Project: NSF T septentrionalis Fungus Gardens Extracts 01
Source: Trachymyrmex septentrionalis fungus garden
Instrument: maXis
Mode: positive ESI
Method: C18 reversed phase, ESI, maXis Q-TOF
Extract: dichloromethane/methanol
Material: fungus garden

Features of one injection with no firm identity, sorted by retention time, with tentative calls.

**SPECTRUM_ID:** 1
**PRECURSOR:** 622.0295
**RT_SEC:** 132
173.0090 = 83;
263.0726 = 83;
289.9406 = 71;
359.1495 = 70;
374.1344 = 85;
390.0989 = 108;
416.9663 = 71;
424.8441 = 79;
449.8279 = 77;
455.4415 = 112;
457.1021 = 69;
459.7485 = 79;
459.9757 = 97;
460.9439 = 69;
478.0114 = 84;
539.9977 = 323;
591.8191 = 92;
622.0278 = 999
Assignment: Mass differences fit C6H10O5 to 459.9757.

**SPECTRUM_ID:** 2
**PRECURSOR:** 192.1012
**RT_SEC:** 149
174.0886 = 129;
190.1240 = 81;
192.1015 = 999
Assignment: Tentative composition C11H14NO2+. This scan alone may not settle the call.

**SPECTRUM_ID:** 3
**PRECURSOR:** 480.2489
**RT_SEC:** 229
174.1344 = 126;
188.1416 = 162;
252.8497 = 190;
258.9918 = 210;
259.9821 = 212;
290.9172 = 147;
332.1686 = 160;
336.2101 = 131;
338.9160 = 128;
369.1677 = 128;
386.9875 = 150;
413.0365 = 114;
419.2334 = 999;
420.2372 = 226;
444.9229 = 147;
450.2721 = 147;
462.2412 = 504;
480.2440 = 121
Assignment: Tentative composition C27H34N3O5+.

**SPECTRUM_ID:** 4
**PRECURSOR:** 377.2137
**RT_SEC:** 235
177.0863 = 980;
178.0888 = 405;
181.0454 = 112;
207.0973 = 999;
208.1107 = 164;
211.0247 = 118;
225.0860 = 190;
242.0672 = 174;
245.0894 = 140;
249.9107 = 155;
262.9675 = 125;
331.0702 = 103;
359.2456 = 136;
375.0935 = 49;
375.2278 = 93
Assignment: [M+H]+ of C14H28N6O6, probably COCN(CO)c1nc(N(COC)COC)nc(N(COC)COC)n1. This scan alone may not settle the call. Confidence 0.77.
Annotated peaks: 177.0863 C6H13N2O4+; 181.0454 C4H9N2O6+ (loss of C10H20N4); 207.0973 C7H15N2O5+ (loss of C7H14N4O)
Possible structures for C14H28N6O6 [M+H]+ (probability): COCN(CO)c1nc(N(COC)COC)nc(N(COC)COC)n1 (0.77); something else (0.23)

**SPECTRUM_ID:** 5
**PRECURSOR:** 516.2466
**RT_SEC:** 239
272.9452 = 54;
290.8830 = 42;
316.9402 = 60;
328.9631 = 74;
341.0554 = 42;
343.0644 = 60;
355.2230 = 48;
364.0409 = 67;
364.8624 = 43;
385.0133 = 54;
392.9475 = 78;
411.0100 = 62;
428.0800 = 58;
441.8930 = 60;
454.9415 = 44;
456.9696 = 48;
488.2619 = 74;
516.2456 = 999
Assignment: Tentative composition C28H35N3NaO5+. This ion alone may not settle the call.

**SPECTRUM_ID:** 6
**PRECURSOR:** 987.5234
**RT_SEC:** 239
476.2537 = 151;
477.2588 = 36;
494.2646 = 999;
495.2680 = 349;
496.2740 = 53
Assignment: [2M+H]+ of C28H35N3O5; a weak lead is Paraherquamide, CN1C(=O)C23CC4C1(CN2CCC3(C)O)CC1(C(O)=Nc2c1ccc1c2OC=CC(C)(C)O1)C4(C)C or something close to it. This ion alone may not settle the call. Confidence 0.52.
Annotated peaks: 476.2537 C28H34N3O4+; 494.2646 C28H36N3O5+

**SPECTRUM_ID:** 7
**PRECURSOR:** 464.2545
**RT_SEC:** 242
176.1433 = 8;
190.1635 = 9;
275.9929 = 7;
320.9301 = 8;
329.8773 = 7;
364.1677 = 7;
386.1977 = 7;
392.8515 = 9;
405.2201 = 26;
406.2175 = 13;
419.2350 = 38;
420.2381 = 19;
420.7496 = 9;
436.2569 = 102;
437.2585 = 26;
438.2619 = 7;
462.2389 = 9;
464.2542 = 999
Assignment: Tentative composition C27H34N3O4+. This scan alone may not settle the call.

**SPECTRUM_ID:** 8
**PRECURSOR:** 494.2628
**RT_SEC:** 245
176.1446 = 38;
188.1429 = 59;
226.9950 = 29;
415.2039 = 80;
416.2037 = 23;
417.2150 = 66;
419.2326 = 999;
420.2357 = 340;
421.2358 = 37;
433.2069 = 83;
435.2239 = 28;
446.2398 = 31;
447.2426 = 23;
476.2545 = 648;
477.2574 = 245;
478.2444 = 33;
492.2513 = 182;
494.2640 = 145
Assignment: [M+H]+ of C28H35N3O5, probably Paraherquamide, CN1C(=O)C23CC4C1(CN2CCC3(C)O)CC1(C(O)=Nc2c1ccc1c2OC=CC(C)(C)O1)C4(C)C. Likely class: Azaspirodecane derivatives. Confidence 0.72.
Annotated peaks: 188.1429 C13H18N+; 417.2150 C26H29N2O3+ (loss of C2H7NO2); 419.2326 C26H31N2O3+ (loss of C2H5NO2); 476.2545 C28H34N3O4+ (loss of H2O); 494.2640 C28H36N3O5+ precursor
Possible structures for C28H35N3O5 [M+H]+ (probability): Paraherquamide, CN1C(=O)C23CC4C1(CN2CCC3(C)O)CC1(C(O)=Nc2c1ccc1c2OC=CC(C)(C)O1)C4(C)C (0.72); CN1C(=O)C23CCCCN2C(O)C12CC1(C(=O)Nc4c1ccc1c4OC=CC(C)(C)O1)C(C)(C)C2C3 (0.06); CN1C(=O)C23CCCC(O)N2CC12CC1(C(=O)Nc4c1ccc1c4OC=CC(C)(C)O1)C(C)(C)C2C3 (0.04); something else (0.18)
